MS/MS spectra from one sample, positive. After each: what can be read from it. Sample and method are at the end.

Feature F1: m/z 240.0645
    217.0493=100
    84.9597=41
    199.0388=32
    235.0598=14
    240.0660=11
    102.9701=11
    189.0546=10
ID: Reads as calcium adduct ion (CaC8H14N3O3+). Estimated probability 0.84. Eluted at 353 s.

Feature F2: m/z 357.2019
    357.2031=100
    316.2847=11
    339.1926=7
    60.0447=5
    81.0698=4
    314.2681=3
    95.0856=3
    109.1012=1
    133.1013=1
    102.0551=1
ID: Tentative composition C20H30NaO4+. Eluted at 361 s.

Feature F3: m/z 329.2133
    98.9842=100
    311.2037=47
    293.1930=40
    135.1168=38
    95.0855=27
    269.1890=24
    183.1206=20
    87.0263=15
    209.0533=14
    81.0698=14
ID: Tentative composition C18H33O3S+. This scan alone may not settle the call. Estimated probability 0.75. Eluted at 367 s.
Assigned peaks: 311.2037 C18H31O2S+ loss of H2O; 293.1930 C18H29OS+ loss of 2 H2O; 183.1206 C11H19S+ loss of C7H14O3; 135.1168 C10H15+ loss of C8H18O3S; 95.0855 C7H11+; 87.0263 C4H7S+; 81.0698 C6H9+

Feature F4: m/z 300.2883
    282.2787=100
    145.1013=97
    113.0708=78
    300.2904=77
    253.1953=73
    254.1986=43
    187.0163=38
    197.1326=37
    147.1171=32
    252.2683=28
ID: The ion is C18H38NO2+. Eluted at 369 s.

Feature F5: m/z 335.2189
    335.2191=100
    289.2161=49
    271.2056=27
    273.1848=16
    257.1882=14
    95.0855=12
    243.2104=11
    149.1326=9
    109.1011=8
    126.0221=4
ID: Candidate ion formulas, none certain: C20H31O4+ (score 0.56, explains 75%). Top candidate: [M+H]+ of C20H30O4. Under C20H31O4+: main product ions: 289.2161 C19H29O2+, 273.1848 C18H25O2+, 271.2056 C19H27O+, 243.2104 C18H27+, 149.1326 C11H17+, 109.1011 C8H13+, 95.0855 C7H11+. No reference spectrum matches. Eluted at 378 s.

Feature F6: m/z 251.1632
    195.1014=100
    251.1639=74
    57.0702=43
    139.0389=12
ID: [M+H]+ of C15H22O3; best candidate, uncertain: 3,5-Di-Tert-Butyl-4-Hydroxybenzoic Acid, CC(C)(C)c1cc(C(=O)O)cc(C(C)(C)C)c1O. Estimated probability 0.55. Eluted at 379 s.
Candidates for C15H22O3 [M+H]+, with the chance of each: 3,5-Di-Tert-Butyl-4-Hydroxybenzoic Acid, CC(C)(C)c1cc(C(=O)O)cc(C(C)(C)C)c1O, p=0.55; other, p=0.45
Assigned peaks: 251.1639 C15H23O3+ (precursor); 195.1014 C11H15O3+ loss of C4H8; 139.0389 C7H7O3+ loss of C8H16; 57.0702 C4H9+ loss of C11H14O3

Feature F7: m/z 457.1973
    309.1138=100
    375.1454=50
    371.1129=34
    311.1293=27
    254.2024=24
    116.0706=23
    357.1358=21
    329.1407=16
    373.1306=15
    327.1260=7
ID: By mass alone: 116.0706 C5H10NO2+. No confident formula. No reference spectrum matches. Eluted at 383 s.

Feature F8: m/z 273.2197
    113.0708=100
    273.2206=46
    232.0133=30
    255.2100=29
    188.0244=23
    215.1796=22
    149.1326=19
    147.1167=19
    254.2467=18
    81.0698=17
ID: The ion is C19H29O+. Eluted at 385 s.

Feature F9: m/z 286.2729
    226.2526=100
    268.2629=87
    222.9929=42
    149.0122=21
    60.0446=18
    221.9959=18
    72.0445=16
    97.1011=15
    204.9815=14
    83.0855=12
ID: Likely formula C17H35NO2 ([M+H]+, ion C17H36NO2+). Estimated probability 0.74. Eluted at 386 s.
Assigned peaks: 268.2629 C17H34NO+ loss of H2O; 226.2526 C15H32N+ loss of C2H4O2; 97.1011 C7H13+ loss of C10H23NO2; 83.0855 C6H11+; 72.0445 C3H6NO+; 60.0446 C2H6NO+

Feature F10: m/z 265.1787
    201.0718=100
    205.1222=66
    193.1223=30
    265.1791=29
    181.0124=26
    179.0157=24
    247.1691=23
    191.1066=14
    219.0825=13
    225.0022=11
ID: Tentative composition C16H25O3+. Some main peaks are unassigned, so the spectrum may be mixed. Eluted at 388 s.

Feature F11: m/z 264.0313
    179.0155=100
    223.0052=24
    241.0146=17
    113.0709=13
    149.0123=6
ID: Candidate ion formulas, none certain: C12H10NO4S+ (score 0.47, explains 43%). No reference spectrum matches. Eluted at 389 s.

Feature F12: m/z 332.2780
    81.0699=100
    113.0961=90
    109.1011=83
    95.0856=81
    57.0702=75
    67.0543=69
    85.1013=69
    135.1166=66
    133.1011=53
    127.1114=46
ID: Likely formula C18H34O4 ([M+NH4]+, ion C18H38NO4+). Estimated probability 0.75. Eluted at 395 s.
Assigned peaks: 135.1166 C10H15+ loss of C8H23NO4; 133.1011 C10H13+ loss of C8H25NO4; 127.1114 C8H15O+; 113.0961 C7H13O+; 109.1011 C8H13+; 95.0856 C7H11+; 85.1013 C6H13+; 81.0699 C6H9+; 67.0543 C5H7+; 57.0702 C4H9+

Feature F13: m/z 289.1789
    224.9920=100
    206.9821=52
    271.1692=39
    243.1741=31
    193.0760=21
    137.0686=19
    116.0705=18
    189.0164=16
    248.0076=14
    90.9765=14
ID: Tentative composition C18H25O3+. This spectrum alone may not be enough to confirm it. Some main peaks are unassigned, so the spectrum may be mixed. Eluted at 397 s.

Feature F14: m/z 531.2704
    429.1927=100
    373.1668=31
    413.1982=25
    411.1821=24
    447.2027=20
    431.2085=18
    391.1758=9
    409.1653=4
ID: Candidate ion formulas, none certain: C25H43N2O8S+ (score 0.14, explains 88%). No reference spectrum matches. Eluted at 400 s.

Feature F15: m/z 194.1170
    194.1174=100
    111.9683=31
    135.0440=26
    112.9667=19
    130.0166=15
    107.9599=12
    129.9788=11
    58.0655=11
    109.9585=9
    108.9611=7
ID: Tentative composition C11H16NO2+. Eluted at 405 s.

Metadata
Organism: Nasua nasua
Mass spectrometer: Q Exactive
Method: LC-MS/MS, Q Exactive, DDA
Material: feces
Extract: 50% methanol
Data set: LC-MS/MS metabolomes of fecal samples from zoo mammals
Tags: Feces
